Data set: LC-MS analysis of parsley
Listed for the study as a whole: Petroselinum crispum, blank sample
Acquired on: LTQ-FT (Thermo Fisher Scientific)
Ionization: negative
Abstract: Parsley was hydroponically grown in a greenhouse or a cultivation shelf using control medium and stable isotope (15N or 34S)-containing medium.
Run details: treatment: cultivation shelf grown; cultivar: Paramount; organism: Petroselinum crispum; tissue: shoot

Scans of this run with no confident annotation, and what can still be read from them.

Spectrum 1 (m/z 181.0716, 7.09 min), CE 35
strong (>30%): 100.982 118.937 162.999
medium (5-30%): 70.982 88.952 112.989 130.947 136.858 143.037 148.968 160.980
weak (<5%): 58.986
Ion formula probably C6H13O6-. Much of the strong signal is not assigned to this ion. The spectrum may be mixed.

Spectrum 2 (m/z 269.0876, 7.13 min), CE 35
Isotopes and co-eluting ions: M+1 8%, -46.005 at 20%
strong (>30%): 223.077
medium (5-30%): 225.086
Ion formula probably C9H17O9-. Another ion of the same compound would help confirm this. Much of the strong signal is not assigned to this ion.

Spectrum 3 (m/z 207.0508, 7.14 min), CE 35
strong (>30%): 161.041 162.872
Ion formula probably C7H11O7-. Much of the strong signal is not assigned to this ion. The spectrum may be mixed.

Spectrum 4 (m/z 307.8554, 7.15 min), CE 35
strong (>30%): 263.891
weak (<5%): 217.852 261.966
Likely inorganic or metal-containing ion. Estimated probability 0.65.

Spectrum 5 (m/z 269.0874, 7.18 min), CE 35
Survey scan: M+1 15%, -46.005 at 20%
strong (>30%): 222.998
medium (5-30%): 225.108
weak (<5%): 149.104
Ion formula probably C9H17O9-. Another ion of the same compound would help confirm this. Much of the strong signal is not assigned to this ion.

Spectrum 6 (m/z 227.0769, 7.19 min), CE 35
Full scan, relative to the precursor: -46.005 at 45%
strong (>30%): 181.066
Ion formula probably C7H15O8-. This scan alone may not settle the call. Much of the strong signal is not assigned to this ion.

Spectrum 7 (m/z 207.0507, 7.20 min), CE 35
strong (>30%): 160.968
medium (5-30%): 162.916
Ion formula probably C7H11O7-. This scan alone may not settle the call. Much of the strong signal is not assigned to this ion. The spectrum may be mixed.

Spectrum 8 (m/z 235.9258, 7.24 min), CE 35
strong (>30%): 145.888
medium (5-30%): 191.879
Likely inorganic or metal-containing ion. Estimated probability 0.65.

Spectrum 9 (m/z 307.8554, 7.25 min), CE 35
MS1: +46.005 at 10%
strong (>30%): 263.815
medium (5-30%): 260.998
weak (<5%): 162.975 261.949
Likely inorganic or metal-containing ion. Estimated probability 0.65.

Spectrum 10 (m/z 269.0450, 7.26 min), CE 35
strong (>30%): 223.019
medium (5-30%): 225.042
Composition C15H9O5-; not identified further. This scan alone may not settle the call. Much of the strong signal is not assigned to this ion. The spectrum may be mixed.

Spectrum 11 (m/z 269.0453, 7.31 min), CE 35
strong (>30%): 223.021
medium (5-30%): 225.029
Ion formula probably C15H9O5-. Much of the strong signal is not assigned to this ion. The spectrum may be mixed.

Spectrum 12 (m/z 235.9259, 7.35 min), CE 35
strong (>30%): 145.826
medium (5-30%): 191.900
Likely inorganic or metal-containing ion. Estimated probability 0.65.

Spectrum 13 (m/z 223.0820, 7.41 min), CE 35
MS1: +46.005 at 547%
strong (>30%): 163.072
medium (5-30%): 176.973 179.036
Composition C8H15O7-; not identified further. This scan alone may not settle the call. Much of the strong signal is not assigned to this ion.

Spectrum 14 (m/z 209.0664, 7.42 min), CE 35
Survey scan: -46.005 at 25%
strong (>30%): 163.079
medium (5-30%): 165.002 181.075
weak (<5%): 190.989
Ion formula probably C7H13O7-. Another ion of the same compound would help confirm this. Much of the strong signal is not assigned to this ion.

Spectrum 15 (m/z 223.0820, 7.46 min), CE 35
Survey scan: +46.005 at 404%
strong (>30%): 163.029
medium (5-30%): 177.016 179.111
Composition C8H15O7-; not identified further. This scan alone may not settle the call. Much of the strong signal is not assigned to this ion.

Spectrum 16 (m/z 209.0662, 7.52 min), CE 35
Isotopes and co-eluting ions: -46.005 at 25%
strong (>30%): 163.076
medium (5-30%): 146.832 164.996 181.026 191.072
Ion formula probably C7H13O7-. Another ion of the same compound would help confirm this. Much of the strong signal is not assigned to this ion.

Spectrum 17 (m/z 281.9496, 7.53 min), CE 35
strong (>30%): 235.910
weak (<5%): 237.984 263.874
Likely inorganic or metal-containing ion. Estimated probability 0.65.

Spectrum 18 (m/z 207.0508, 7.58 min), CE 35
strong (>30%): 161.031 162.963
Ion formula probably C7H11O7-. Another ion of the same compound would help confirm this. Much of the strong signal is not assigned to this ion.

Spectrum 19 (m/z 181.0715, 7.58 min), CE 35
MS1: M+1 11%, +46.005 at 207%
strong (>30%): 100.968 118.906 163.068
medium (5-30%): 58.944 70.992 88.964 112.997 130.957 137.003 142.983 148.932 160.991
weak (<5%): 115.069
Ion formula probably C6H13O6-. This scan alone may not settle the call. Much of the strong signal is not assigned to this ion.

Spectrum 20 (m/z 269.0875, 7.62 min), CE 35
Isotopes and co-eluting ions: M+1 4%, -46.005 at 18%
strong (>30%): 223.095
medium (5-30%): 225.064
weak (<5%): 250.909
Ion formula probably C9H17O9-. This scan alone may not settle the call. Much of the strong signal is not assigned to this ion.

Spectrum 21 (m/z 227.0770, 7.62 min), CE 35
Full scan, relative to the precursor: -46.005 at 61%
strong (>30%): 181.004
Composition C7H15O8-; not identified further. This scan alone may not settle the call. Much of the strong signal is not assigned to this ion.

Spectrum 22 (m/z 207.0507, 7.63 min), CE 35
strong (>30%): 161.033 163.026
Ion formula probably C7H11O7-. Another ion of the same compound would help confirm this. Much of the strong signal is not assigned to this ion. The spectrum may be mixed.
